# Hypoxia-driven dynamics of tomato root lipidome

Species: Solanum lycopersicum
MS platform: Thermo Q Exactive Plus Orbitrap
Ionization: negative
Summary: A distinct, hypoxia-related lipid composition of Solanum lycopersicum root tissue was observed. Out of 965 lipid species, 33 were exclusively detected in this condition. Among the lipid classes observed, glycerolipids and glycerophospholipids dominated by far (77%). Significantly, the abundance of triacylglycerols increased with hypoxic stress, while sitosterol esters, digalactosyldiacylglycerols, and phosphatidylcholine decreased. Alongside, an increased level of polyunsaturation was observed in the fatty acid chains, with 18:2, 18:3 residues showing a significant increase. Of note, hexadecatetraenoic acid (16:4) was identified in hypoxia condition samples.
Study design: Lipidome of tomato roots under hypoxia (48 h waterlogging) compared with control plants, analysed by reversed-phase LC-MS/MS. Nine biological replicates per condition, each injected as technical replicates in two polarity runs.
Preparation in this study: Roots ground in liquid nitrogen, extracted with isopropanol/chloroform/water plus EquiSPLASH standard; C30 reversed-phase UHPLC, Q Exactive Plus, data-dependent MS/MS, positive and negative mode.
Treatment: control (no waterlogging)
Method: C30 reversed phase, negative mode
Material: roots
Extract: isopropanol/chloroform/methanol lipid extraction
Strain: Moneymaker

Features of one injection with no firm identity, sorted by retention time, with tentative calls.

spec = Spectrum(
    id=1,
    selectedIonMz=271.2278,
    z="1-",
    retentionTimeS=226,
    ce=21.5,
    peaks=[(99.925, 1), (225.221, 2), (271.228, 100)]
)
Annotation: Ion formula C16H31O3-; adduct and structure open. This scan alone may not settle the call.
Peak formulas, by exact mass: 271.228 C16H31O3- (precursor); 225.221 C15H29O- (CH2O2 lost)

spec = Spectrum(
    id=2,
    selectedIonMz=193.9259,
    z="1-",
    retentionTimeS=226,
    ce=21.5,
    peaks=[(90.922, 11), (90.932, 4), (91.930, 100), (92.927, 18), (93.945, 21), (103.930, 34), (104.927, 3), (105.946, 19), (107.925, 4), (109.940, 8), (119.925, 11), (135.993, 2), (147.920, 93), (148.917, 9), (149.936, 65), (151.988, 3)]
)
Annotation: Reads as inorganic or metal-containing ion.

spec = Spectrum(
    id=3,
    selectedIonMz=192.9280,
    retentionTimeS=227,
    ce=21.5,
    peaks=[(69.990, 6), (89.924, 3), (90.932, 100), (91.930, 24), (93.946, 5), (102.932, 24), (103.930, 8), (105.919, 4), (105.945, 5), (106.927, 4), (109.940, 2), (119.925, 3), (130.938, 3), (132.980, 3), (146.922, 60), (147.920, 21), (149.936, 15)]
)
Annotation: Reads as inorganic or metal-containing ion.

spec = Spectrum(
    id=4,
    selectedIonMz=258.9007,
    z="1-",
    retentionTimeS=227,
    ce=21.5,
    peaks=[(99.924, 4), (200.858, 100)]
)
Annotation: Reads as inorganic or metal-containing ion. This scan alone may not settle the call.

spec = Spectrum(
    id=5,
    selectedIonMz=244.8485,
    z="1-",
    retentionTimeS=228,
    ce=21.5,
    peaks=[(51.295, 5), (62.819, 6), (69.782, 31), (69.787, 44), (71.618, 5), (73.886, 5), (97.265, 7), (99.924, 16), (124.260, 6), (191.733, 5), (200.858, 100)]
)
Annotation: Reads as inorganic or metal-containing ion. This scan alone may not settle the call.

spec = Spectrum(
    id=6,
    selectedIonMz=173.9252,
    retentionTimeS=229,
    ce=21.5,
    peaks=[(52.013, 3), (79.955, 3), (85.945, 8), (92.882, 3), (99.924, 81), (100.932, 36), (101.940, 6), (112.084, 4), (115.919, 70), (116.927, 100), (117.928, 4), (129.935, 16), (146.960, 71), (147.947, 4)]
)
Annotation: Reads as inorganic or metal-containing ion.

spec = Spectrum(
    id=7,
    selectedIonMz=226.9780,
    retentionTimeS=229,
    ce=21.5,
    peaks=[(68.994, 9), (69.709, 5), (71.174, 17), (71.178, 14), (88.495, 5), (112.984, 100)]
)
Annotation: Reads as inorganic or metal-containing ion. This scan alone may not settle the call.

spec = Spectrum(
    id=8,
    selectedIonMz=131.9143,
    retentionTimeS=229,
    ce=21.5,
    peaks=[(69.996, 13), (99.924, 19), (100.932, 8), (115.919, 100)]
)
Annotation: Reads as inorganic or metal-containing ion. This scan alone may not settle the call.

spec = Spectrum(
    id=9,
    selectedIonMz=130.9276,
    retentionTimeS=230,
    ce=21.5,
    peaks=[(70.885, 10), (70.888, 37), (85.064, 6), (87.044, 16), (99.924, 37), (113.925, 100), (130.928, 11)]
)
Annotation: Reads as inorganic or metal-containing ion.

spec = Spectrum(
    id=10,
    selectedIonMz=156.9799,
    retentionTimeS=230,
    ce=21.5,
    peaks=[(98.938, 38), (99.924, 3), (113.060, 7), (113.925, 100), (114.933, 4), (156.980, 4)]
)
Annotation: Reads as inorganic or metal-containing ion.

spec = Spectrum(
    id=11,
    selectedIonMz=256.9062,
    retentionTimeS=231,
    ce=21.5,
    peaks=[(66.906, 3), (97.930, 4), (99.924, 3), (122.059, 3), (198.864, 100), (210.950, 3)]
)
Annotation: Reads as inorganic or metal-containing ion. This scan alone may not settle the call.

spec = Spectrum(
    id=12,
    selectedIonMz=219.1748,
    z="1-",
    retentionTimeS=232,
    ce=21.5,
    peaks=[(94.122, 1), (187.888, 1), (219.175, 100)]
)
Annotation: Best ion formula, uncertain: C15H23O-. This scan alone may not settle the call.

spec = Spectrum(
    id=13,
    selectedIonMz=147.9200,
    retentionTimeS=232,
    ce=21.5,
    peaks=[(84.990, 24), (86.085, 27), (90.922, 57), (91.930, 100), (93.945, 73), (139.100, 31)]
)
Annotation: Reads as inorganic or metal-containing ion. This scan alone may not settle the call.

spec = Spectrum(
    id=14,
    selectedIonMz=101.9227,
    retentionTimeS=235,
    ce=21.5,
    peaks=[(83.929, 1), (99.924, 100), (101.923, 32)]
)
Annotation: Reads as inorganic or metal-containing ion. This scan alone may not settle the call. The spectrum may be mixed.

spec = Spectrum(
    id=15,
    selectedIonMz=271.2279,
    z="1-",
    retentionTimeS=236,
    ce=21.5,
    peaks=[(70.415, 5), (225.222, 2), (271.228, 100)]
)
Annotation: Ion formula C16H31O3-; adduct and structure open. This scan alone may not settle the call.

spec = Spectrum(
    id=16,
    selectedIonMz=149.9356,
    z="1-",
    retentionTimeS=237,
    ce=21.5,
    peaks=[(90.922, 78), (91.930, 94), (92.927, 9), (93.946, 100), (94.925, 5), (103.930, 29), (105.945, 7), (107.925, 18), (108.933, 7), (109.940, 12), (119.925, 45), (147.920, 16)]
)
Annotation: Reads as inorganic or metal-containing ion.

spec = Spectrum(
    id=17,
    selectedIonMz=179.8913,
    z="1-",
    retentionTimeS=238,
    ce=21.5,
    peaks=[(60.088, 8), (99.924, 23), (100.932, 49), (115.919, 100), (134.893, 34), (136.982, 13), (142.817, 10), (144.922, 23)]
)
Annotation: Reads as inorganic or metal-containing ion.

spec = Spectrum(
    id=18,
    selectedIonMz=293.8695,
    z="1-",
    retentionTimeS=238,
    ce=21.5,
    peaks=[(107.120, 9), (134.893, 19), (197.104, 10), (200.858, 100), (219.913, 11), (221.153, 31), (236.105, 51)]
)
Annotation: Reads as inorganic or metal-containing ion.

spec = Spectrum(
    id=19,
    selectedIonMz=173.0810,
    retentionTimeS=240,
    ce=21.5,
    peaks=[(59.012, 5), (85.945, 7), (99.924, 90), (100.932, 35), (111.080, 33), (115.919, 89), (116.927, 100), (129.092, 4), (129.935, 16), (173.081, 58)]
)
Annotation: Reads as inorganic or metal-containing ion.

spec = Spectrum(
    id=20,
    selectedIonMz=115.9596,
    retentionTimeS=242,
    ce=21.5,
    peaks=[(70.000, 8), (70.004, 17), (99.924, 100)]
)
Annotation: Reads as inorganic or metal-containing ion. This scan alone may not settle the call. The spectrum may be mixed.

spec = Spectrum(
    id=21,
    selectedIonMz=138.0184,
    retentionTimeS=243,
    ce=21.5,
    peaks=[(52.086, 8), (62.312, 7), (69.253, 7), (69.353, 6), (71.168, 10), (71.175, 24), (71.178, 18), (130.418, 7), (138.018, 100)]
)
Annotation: Reads as inorganic or metal-containing ion. This scan alone may not settle the call.

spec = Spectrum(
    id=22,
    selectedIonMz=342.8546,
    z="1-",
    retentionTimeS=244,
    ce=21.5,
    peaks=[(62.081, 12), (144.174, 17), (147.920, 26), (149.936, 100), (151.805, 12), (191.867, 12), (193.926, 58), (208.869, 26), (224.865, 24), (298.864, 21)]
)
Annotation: Reads as inorganic or metal-containing ion.

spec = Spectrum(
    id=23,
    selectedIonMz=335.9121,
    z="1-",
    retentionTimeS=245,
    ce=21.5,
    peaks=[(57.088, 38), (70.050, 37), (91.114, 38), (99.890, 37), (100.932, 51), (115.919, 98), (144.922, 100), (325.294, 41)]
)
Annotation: Reads as inorganic or metal-containing ion. This scan alone may not settle the call.

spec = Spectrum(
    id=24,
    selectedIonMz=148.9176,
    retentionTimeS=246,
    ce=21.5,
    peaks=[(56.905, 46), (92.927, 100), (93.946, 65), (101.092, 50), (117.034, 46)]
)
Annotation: Reads as inorganic or metal-containing ion.

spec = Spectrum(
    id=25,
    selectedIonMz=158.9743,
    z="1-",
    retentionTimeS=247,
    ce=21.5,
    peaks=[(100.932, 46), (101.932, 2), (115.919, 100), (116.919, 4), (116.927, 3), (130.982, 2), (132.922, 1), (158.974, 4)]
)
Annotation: Reads as inorganic or metal-containing ion.
